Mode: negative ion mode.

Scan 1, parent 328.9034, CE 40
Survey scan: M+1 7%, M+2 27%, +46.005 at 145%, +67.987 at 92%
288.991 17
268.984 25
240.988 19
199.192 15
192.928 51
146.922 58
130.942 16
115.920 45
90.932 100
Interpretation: Reads as inorganic or metal-containing ion. Observed at 8.0 min.

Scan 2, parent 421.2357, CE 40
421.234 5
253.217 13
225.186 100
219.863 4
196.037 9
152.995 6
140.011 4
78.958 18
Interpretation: Tentatively the lipid LPA 17:1 (C20H39O7P, [M-H]-). Observed at 8.0 min.
Peaks: 78.958 O3P-; 152.995 C3H6O5P-; 225.186 C14H25O2-; 253.217 C16H29O2-; 421.234 C20H38O7P- (precursor)

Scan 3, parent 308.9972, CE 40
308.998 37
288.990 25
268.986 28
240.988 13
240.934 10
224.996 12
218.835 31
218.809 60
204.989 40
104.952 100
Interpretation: Tentative composition C12H3F6O3-. Much of the strong signal is not assigned to this ion. The spectrum may be mixed. Observed at 8.0 min.

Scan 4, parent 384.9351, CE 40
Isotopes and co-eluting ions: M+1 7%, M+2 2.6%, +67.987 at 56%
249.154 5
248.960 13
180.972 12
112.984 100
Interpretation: Probably not a sample metabolite as such: salt cluster ion, C6O6F9Na2-. Observed at 8.1 min.

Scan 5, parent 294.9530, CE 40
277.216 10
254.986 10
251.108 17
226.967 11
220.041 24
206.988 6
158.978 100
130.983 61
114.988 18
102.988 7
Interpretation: Reads as inorganic or metal-containing ion. The spectrum may be mixed. Observed at 8.0 min.

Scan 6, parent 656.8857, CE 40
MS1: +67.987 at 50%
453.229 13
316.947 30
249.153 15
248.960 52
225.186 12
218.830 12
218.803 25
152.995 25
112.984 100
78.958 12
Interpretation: Reads as inorganic or metal-containing ion. Observed at 8.1 min.

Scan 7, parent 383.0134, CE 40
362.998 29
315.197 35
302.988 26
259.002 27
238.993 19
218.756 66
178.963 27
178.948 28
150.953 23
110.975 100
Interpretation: Reads as inorganic or metal-containing ion. This scan alone may not settle the call. The spectrum may be mixed. Observed at 8.0 min.

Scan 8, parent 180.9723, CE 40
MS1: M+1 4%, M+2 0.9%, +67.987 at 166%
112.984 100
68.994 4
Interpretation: Reads as inorganic or metal-containing ion. Observed at 8.0 min.

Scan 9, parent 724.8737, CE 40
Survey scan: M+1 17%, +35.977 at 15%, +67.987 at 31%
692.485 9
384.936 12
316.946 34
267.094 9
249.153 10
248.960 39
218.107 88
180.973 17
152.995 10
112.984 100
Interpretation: Probably not a sample metabolite as such: salt cluster ion, C11H7O18F6Na8-. Observed at 8.0 min.

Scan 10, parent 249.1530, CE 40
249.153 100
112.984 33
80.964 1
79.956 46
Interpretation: [M-H]- of C12H26O3S; probably 1-dodecanesulfonic acid, CCCCCCCCCCCCS(=O)(=O)O or a near isomer. The spectrum may be mixed. Observed at 8.0 min.
Structure candidates for C12H26O3S [M-H]-, most likely first: 0.72 1-dodecanesulfonic acid, CCCCCCCCCCCCS(=O)(=O)O; 0.28 none of these

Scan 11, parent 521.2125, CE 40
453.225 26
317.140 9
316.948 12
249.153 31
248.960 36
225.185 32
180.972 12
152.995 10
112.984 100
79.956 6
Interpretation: Likely the lipid LPG 14:1 (C20H39O9P, [M-H+HCOONa]-). This ion alone may not settle the call. The spectrum may be mixed. Observed at 8.0 min.
Peaks: 112.984 C2H2NaO4-; 225.185 C14H25O2-; 248.960 CH7NaO11P-; 453.225 C20H38O9P- (CHNaO2 lost)

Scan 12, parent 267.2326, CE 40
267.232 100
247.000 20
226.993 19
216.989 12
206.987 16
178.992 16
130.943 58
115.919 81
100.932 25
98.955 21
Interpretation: The ion is C17H31O2-. May be an in-source fragment. Much of the strong signal is not assigned to this ion. The spectrum may be mixed. Observed at 8.0 min.

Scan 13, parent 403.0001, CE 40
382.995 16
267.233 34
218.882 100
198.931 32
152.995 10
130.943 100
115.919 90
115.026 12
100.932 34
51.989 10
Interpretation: Reads as inorganic or metal-containing ion. The spectrum may be mixed. Observed at 8.1 min.

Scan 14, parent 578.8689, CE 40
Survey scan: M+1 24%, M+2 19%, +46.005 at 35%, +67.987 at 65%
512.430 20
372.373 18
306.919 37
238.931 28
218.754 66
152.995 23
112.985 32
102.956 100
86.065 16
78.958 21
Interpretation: Reads as inorganic or metal-containing ion. Observed at 8.1 min.

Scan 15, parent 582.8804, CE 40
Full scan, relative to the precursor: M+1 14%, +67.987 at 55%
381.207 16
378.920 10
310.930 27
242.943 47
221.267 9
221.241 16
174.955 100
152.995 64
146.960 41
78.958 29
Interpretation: Reads as inorganic or metal-containing ion. Observed at 8.1 min.

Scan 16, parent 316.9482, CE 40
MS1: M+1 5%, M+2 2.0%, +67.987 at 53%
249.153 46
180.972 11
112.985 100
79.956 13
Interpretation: Probably not a sample metabolite as such: salt cluster ion, C5HO6F6Na2-. Observed at 8.0 min.

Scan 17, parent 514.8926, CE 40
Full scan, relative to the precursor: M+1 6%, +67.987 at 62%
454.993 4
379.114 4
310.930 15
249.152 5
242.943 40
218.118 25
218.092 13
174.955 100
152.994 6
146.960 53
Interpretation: Reads as inorganic or metal-containing ion. Observed at 8.0 min.

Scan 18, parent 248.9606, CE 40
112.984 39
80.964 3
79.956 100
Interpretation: Reads as inorganic or metal-containing ion. The spectrum may be mixed. Observed at 8.1 min.

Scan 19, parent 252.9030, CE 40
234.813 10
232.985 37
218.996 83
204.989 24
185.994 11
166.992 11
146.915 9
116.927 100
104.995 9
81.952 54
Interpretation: Reads as inorganic or metal-containing ion. This scan alone may not settle the call. The spectrum may be mixed. Observed at 8.1 min.

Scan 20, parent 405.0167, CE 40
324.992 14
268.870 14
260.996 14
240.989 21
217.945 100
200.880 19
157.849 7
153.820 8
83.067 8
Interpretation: Reads as inorganic or metal-containing ion. The spectrum may be mixed. Observed at 8.0 min.

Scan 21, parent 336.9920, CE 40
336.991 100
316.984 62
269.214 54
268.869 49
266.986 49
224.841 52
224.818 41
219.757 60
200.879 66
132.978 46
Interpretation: Reads as inorganic or metal-containing ion. The spectrum may be mixed. Observed at 8.1 min.

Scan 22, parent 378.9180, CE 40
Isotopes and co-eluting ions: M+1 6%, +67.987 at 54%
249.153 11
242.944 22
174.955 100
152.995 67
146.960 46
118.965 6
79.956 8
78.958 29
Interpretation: Reads as inorganic or metal-containing ion. Observed at 8.0 min.

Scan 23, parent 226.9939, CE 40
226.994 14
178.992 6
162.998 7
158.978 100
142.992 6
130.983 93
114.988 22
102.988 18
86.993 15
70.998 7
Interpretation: Tentative composition C5H2F7O2-. The call may need more than this one scan. Much of the strong signal is not assigned to this ion. The spectrum may be mixed. Observed at 8.1 min.

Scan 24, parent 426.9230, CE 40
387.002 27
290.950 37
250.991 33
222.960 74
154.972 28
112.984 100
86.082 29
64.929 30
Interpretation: Reads as inorganic or metal-containing ion. The spectrum may be mixed. Observed at 8.0 min.

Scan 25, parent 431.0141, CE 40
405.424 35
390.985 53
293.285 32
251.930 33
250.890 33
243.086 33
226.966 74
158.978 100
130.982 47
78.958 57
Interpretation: Reads as inorganic or metal-containing ion. The spectrum may be mixed. Observed at 8.1 min.

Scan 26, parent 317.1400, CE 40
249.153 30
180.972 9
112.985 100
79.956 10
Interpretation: Tentatively 1-dodecanesulfonic acid, CCCCCCCCCCCCS(=O)(=O)O or a related isomer (C12H26O3S, [M-H+HCOONa]-). This ion alone may not settle the call. The spectrum may be mixed. Observed at 8.0 min.
Peaks: 112.985 C2H2NaO4-; 249.153 C12H25O3S- (CHNaO2 lost)

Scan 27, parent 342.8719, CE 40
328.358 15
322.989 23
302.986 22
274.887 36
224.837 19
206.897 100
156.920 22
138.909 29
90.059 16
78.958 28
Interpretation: Reads as inorganic or metal-containing ion. The spectrum may be mixed. Observed at 8.1 min.

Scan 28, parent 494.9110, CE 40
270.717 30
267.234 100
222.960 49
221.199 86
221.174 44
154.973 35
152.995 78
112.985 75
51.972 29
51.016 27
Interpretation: Reads as inorganic or metal-containing ion. This scan alone may not settle the call. The spectrum may be mixed. Observed at 8.1 min.

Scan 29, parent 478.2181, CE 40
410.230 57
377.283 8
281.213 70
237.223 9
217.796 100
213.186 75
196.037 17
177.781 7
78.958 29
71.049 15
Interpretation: Tentative composition C19H38NNaO9P-. This ion alone may not settle the call. The spectrum may be mixed. Observed at 8.1 min.
Peaks: 71.049 C4H7O-; 78.958 O3P-; 213.186 C13H25O2-; 410.230 C18H37NO7P- (CHNaO2 lost)

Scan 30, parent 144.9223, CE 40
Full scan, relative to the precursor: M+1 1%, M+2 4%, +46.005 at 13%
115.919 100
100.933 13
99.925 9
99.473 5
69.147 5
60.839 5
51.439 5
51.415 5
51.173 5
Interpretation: Probably not a sample metabolite as such: iron adduct ion, FeC2HO4-. Observed at 8.0 min.

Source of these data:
Sample origin: Edwardsiella tarda
Acquired on: Agilent 6470A
Material: Bacterial cells
Time: 5 h
Medium: M9 minimal medium
Treatment: exogenous L-arginine
Strain: ATCC 15947
This injection: sample source: Wild-type
Title: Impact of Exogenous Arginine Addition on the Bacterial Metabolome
